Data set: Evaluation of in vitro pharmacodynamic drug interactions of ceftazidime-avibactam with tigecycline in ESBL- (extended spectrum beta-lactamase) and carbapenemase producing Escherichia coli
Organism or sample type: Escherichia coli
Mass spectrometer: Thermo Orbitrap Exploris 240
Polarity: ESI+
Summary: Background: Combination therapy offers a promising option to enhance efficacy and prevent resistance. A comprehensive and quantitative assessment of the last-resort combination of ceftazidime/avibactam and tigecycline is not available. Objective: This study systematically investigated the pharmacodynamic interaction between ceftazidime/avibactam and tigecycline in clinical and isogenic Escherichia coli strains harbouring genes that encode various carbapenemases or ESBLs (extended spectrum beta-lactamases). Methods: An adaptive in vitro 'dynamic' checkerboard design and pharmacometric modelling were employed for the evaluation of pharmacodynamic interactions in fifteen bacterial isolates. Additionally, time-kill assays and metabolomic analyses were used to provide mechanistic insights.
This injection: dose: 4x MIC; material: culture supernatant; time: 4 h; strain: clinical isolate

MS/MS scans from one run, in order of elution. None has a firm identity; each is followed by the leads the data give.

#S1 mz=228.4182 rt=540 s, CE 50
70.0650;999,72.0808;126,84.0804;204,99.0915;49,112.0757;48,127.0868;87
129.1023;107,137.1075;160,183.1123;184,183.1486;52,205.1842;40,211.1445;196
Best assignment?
Unknown.

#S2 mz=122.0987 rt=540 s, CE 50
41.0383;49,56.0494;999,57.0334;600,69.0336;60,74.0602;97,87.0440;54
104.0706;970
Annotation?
Not annotated. The spectrum may be mixed.

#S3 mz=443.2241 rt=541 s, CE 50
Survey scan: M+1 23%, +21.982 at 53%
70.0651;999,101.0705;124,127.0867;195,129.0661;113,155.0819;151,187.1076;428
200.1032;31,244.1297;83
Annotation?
Ion C18H31N6O7+, likely [M+H]+ of C18H30N6O7; structure open. Class: Polypeptides.
Peak formulas, by exact mass: 70.0651 C4H8N+ | 101.0705 C4H9N2O+ | 127.0867 C6H11N2O+ | 129.0661 C5H9N2O2+ | 155.0819 C7H11N2O2+ | 187.1076 C8H15N2O3+ | 244.1297 C10H18N3O4+
Chance of each structure for C18H30N6O7 [M+H]+: 6% CC(N)C(=O)NCC(=O)NC(C)C(=O)NCC(=O)N1CCCC1C(=O)NC(C)C(=O)O (in silico) | 5% CC(NC(=O)C1CCCN1C(=O)CNC(=O)C(C)NC(=O)C(C)NC(=O)CN)C(=O)O (in silico) | 89% not listed

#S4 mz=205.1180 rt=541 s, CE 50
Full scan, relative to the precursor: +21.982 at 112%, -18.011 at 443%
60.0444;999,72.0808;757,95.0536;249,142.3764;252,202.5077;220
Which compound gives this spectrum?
Ion C8H17N2O4+, likely [M+H]+ of C8H16N2O4; structure open. Class: Carboxylic acids and derivatives.
Peak formulas, by exact mass: 60.0444 C2H6NO+ | 72.0808 C4H10N+
Chance of each structure for C8H16N2O4 [M+H]+: 10% CCCC(NC(=O)C(N)CO)C(=O)O (in silico) | 90% not listed

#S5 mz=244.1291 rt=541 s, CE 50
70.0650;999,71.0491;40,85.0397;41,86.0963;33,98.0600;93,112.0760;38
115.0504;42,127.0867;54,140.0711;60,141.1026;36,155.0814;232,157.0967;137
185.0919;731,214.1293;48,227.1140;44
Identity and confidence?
Tentative composition C10H18N3O4+. The spectrum may be mixed.
Peak formulas, by exact mass: 70.0650 C4H8N+ | 71.0491 C4H7O+ | 85.0397 C3H5N2O+ | 98.0600 C5H8NO+ | 115.0504 C4H7N2O2+ | 127.0867 C6H11N2O+ | 140.0711 C7H10NO2+ | 155.0814 C7H11N2O2+ loss of C3H7NO2 | 157.0967 C7H13N2O2+ loss of C3H5NO2 | 185.0919 C8H13N2O3+ loss of C2H5NO

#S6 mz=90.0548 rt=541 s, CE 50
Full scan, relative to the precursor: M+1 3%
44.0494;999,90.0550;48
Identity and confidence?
Ion C3H8NO2+, likely [M+H]+ of C3H7NO2; structure open. A better scan would help confirm this.
Peak formulas, by exact mass: 44.0494 C2H6N+ loss of CH2O2 | 90.0550 precursor
Chance of each structure for C3H7NO2 [M+H]+: 31% Alanine, CC(N)C(=O)O | 3% Sarcosine, CNCC(=O)O | 3% beta-Alanine, NCCC(=O)O | 63% not listed

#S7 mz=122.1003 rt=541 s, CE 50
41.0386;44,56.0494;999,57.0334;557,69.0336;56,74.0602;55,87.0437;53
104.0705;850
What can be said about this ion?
Unassigned. The spectrum may be mixed.

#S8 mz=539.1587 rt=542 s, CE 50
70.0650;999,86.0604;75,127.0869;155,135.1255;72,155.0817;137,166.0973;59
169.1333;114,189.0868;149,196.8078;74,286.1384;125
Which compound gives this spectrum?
Low-mass fragments fit 169.1333 C9H17N2O+, 166.0973 C8H12N3O+, 155.0817 C7H11N2O2+, 127.0869 C6H11N2O+, 86.0604 C4H8NO+, 70.0650 C4H8N+. Possible markers: 70.0650 (proline immonium).

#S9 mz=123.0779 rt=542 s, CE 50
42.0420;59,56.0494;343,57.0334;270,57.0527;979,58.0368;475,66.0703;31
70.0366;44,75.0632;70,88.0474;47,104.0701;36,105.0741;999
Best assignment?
Low-mass fragments fit 57.0334 C3H5O+, 56.0494 C3H6N+. The spectrum may be mixed.

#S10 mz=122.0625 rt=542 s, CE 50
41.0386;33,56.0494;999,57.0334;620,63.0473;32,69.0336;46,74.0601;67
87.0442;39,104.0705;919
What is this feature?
Low-mass fragments fit 74.0601 C3H8NO+. The spectrum may be mixed.

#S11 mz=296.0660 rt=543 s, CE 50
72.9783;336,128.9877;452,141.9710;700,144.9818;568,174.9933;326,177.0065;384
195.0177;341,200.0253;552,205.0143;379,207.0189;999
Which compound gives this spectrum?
Reads as iron adduct ion (FeC8H20N2O6+).

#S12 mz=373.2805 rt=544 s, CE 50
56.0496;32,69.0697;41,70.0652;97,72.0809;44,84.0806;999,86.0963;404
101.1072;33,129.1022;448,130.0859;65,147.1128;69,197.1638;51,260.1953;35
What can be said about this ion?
[M+H]+ of C18H36N4O4; a weak lead is Leu-Lys-Leu, CC(C)CC(N)C(=O)NC(CCCCN)C(=O)NC(CC(C)C)C(=O)O or something close to it. Class: Polypeptides.
Peak formulas, by exact mass: 69.0697 C5H9+ | 70.0652 C4H8N+ | 72.0809 C4H10N+ | 84.0806 C5H10N+ | 86.0963 C5H12N+ | 129.1022 C6H13N2O+ | 130.0859 C6H12NO2+ | 147.1128 C6H15N2O2+ | 197.1638 C11H21N2O+

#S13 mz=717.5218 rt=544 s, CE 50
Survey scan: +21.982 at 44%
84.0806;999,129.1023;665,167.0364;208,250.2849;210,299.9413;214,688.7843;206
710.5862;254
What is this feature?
Tentative composition C34H69N8O8+. A better scan would help confirm this.
Peak formulas, by exact mass: 84.0806 C5H10N+ | 129.1023 C6H13N2O+

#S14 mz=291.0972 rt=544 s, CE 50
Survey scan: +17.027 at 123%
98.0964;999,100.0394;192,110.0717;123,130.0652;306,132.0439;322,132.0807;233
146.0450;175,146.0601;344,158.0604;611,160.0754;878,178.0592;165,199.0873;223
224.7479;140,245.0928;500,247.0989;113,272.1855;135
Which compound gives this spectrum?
Ion C14H15N2O5+, likely [M+H]+ of C14H14N2O5; structure open.
Peak formulas, by exact mass: 100.0394 C4H6NO2+ | 130.0652 C9H8N+ | 132.0439 C8H6NO+ | 132.0807 C9H10N+ | 146.0450 C5H8NO4+ | 146.0601 C9H8NO+ | 158.0604 C10H8NO+ | 160.0754 C10H10NO+ | 199.0873 C12H11N2O+ loss of C2H4O4 | 245.0928 C13H13N2O3+ loss of CH2O2

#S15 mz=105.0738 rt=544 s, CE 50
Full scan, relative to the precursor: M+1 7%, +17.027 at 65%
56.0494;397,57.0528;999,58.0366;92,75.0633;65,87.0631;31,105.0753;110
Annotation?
The ion is C4H10NO2+. What was isolated is the M+1 isotope of that ion.

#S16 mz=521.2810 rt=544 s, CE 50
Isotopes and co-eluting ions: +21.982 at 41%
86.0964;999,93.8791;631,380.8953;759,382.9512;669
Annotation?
Tentative composition C22H41N4O10+. Another ion of the same compound would help confirm this. Some main peaks are unassigned, so the spectrum may be mixed.

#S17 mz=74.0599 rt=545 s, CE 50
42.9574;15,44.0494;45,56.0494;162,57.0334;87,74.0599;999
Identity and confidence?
Ion C3H8NO+, likely [M+H]+ of C3H7NO; structure open.
Peak formulas, by exact mass: 44.0494 C2H6N+ loss of CH2O | 56.0494 C3H6N+ loss of H2O | 57.0334 C3H5O+ loss of NH3 | 74.0599 precursor
Chance of each structure for C3H7NO [M+H]+: 33% Aminoacetone, CC(=O)CN | 4% Propanamide, CCC(N)=O | 63% not listed

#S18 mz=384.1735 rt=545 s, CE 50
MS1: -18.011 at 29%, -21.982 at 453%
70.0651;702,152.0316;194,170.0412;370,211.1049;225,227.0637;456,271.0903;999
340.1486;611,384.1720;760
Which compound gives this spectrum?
[M+Na]+ of C15H27N3O7; a weak lead is Thr-Ile-Glu, CCC(C)C(NC(=O)C(N)C(C)O)C(=O)NC(CCC(=O)O)C(=O)O or something close to it.
Peak formulas, by exact mass: 70.0651 C4H8N+ | 152.0316 C5H7NNaO3+ | 211.1049 C8H16N2NaO3+ | 227.0637 C7H12N2NaO5+ | 271.0903 C9H16N2NaO6+ | 340.1486 C13H23N3NaO6+ loss of C2H4O | 384.1720 precursor

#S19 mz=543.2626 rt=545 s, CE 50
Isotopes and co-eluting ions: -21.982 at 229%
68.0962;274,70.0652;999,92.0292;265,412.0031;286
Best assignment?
[2M+Na]+ of C11H20N2O5; probably Leu-Glu, CC(C)CC(N)C(=O)NC(CCC(=O)O)C(=O)O or a near isomer. Class: Carboxylic acids and derivatives. Another ion of the same compound would help confirm this.
Peak formulas, by exact mass: 70.0652 C4H8N+
